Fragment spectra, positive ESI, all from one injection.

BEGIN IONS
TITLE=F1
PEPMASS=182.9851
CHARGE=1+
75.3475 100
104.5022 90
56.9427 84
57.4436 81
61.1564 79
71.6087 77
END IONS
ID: Reads as inorganic or metal-containing ion. This scan alone may not settle the call. Retention 30.2 min. CE 53.

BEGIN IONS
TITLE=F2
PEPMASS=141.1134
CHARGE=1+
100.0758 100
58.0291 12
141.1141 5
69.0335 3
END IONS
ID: Tentative composition C6H13N4+. This scan alone may not settle the call. Retention 30.2 min. CE 53.

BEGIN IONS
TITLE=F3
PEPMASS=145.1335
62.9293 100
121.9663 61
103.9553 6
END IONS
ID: Tentative composition C7H17N2O+. This ion alone may not settle the call. Some main peaks are unassigned, so the spectrum may be mixed. The spectrum may be mixed. Retention 30.2 min. CE 53.

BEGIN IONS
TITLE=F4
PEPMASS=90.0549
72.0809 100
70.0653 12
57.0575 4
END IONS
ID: Composition C3H8NO2+; not identified further. Some main peaks are unassigned, so the spectrum may be mixed. Retention 30.3 min. CE 53.

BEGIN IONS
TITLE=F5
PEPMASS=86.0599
86.0601 100 C4H8NO+ (precursor)
58.0654 39 C3H8N+ loss of CO
50.0217 4
END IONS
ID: Ion C4H8NO+, likely [M+H]+ of C4H7NO; structure open. This scan alone may not settle the call. Retention 30.3 min. CE 53.
Candidates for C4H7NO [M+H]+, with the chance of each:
  2-Pyrrolidinone, OC1=NCCC1, p=11%
  1-(aziridin-1-yl)ethanone, CC(=O)N1CC1, p=5%
  Methacrylamide, C=C(C)C(N)=O, p=4%
  something else, p=80%

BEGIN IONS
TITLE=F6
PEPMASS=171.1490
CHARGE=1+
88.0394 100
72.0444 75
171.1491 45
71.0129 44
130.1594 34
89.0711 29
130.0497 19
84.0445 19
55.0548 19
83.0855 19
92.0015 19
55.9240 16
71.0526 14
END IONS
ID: Composition C9H19N2O+; not identified further. This scan alone may not settle the call. Some main peaks are unassigned, so the spectrum may be mixed. Retention 30.3 min. CE 53.

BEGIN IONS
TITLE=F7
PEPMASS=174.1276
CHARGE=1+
174.1276 100 C12H16N+ (precursor)
132.0812 39 C9H10N+ loss of C3H6
144.0809 33 C10H10N+ loss of C2H6
87.0998 24
118.0657 21 C8H8N+ loss of C4H8
70.9278 18
55.8984 16
60.0757 16
END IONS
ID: Ion C12H16N+, likely [M+H]+ of C12H15N; structure open. Retention 30.3 min. CE 53.
Candidates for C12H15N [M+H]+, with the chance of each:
  2,2,4-Trimethyl-1,2-dihydroquinoline, CC1=CC(C)(C)Nc2ccccc21, p=49%
  7,7-dimethyl-8,9-dihydrocyclohepta[b]pyridine, CC1(C)C=Cc2cccnc2CC1, p=4%
  2,3,4-trimethyl-1,2-dihydroquinoline, CC1=C(C)C(C)Nc2ccccc21, p=3%
  something else, p=44%

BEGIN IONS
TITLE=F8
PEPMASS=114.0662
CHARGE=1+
114.0663 100 C4H8N3O+ (precursor)
86.0713 6 C3H8N3+ loss of CO
104.0821 3
72.0444 2 C3H6NO+ loss of CH2N2
72.0808 1
END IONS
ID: Likely Creatinine, CN1CC(=O)NC1=N (C4H7N3O, [M+H]+). Retention 30.3 min. CE 53.
Candidates, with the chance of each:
  Creatinine, CN1CC(=O)NC1=N as [M+H]+, p=71%
  Creatine, CN(CC(=O)O)C(=N)N as [M+H-H2O]+, p=5%
  something else, p=24%

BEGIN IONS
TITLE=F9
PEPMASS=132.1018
86.0965 100 C5H12N+ loss of CH2O2
90.0551 12 C3H8NO2+ loss of C3H6
86.0604 8 C4H8NO+ loss of C2H6O
69.0699 6 C5H9+ loss of CH5NO2
126.9515 4
67.0060 4
END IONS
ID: Tentatively Leucine, CC(C)CC(N)C(=O)O or a related isomer (C6H13NO2, [M+H]+). Class: Carboxylic acids and derivatives. Retention 30.3 min. CE 53.
Candidates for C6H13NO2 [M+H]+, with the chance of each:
  Leucine, CC(C)CC(N)C(=O)O, p=55%
  Isoleucine, CCC(C)C(N)C(=O)O, p=6%
  something else, p=39%

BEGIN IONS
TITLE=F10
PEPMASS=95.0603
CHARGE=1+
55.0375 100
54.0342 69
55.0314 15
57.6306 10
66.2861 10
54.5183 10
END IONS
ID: Composition C5H7N2+; not identified further. May be an in-source fragment. Some main peaks are unassigned, so the spectrum may be mixed. Retention 30.3 min. CE 53.

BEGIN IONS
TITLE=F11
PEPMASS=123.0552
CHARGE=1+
123.0553 100 C6H7N2O+ (precursor)
80.0497 45 C5H6N+ loss of HNCO
96.0445 13 C5H6NO+ loss of HCN
95.0600 8 C5H7N2+ loss of CO
END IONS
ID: Likely Nicotinamide, NC(=O)c1cccnc1 (C6H6N2O, [M+H]+). Class: Pyridines and derivatives. Retention 30.3 min. CE 53.
Candidates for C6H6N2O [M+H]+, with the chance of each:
  Nicotinamide, NC(=O)c1cccnc1, p=89%
  Isonicotinamide, NC(=O)c1ccncc1, p=4%
  something else, p=7%

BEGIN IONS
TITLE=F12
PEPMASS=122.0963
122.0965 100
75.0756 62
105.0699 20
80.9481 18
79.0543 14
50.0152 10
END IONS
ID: Composition C8H12N+; not identified further. The spectrum may be mixed. Retention 30.3 min. CE 53.

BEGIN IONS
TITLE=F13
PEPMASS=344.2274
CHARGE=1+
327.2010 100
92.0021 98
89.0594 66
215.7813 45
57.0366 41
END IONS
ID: Likely heptaethylene glycol, OCCOCCOCCOCCOCCOCCOCCO (C14H30O8, [M+NH4]+). Some main peaks are unassigned, so the spectrum may be mixed. Retention 30.4 min. CE 53.

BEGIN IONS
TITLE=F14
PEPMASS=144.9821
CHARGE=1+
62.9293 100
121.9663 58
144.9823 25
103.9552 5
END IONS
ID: Reads as inorganic or metal-containing ion. Retention 30.4 min. CE 53.

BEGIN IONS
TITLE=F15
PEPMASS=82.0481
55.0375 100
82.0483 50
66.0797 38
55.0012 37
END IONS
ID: Composition C4H5N2+; not identified further. The selected precursor is its M+1 isotope peak. Retention 30.4 min. CE 53.

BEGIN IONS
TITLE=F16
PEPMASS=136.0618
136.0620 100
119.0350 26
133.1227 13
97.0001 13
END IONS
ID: Composition C5H6N5+; not identified further. The spectrum may be mixed. Retention 30.5 min. CE 53.

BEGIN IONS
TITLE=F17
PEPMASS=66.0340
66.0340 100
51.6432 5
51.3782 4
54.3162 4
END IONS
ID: Tentative composition C4H4N+. This ion alone may not settle the call. Retention 30.5 min. CE 53.

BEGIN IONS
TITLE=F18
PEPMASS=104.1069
104.1070 100 C5H14NO+ (precursor)
58.0655 62 C3H8N+ loss of C2H6O
60.0811 34 C3H10N+ loss of C2H4O
87.0442 10
92.0036 6
88.9760 4
61.9762 4
52.0545 3
END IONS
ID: Tentatively Choline, C[N+](C)(C)CCO or a related isomer (C5H14NO, [M]+). Class: Organonitrogen compounds. The spectrum may be mixed. Retention 30.5 min. CE 53.
Candidates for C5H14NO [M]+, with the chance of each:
  Choline, C[N+](C)(C)CCO, p=44%
  something else, p=56%

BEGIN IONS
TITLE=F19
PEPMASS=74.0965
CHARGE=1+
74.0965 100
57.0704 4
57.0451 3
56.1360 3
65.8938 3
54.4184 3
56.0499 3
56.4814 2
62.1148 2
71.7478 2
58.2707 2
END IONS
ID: Composition C4H12N+; not identified further. Retention 30.5 min. CE 53.

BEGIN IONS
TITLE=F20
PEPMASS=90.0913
72.0809 100 C4H10N+ loss of H2O
90.0914 56 C4H12NO+ (precursor)
70.0652 9
END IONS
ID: Likely Dimethylethanolamine, CN(C)CCO (C4H11NO, [M+H]+). Class: Organonitrogen compounds. The spectrum may be mixed. Retention 30.5 min. CE 53.
Candidates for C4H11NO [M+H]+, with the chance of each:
  Dimethylethanolamine, CN(C)CCO, p=77%
  something else, p=23%

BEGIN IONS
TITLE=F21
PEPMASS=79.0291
52.0186 100 C3H2N+ loss of HCN
79.0291 9 C4H3N2+ (precursor)
59.1247 7
69.8294 6
52.7703 5
52.6479 5
END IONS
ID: Ion C4H3N2+, likely [M+H]+ of C4H2N2; structure open. This scan alone may not settle the call. Retention 30.5 min. CE 53.
Candidates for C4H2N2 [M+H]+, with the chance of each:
  fumaronitrile, N#CC=CC#N, p=10%
  something else, p=90%

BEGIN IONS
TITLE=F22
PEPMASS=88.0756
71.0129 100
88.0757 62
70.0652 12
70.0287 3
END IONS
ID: Composition C4H10NO+; not identified further. This scan alone may not settle the call. The spectrum may be mixed. Retention 30.5 min. CE 53.

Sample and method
Organism: Mus musculus
Acquired on: Thermo Q Exactive Orbitrap
Preparation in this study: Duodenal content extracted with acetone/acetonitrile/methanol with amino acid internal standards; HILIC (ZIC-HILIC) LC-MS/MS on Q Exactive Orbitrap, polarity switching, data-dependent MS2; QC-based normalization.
Time: 4 h after injection
Treatment: intracerebroventricular leptin
Material: duodenum intestinal content
Dose: 3 µg per mouse
This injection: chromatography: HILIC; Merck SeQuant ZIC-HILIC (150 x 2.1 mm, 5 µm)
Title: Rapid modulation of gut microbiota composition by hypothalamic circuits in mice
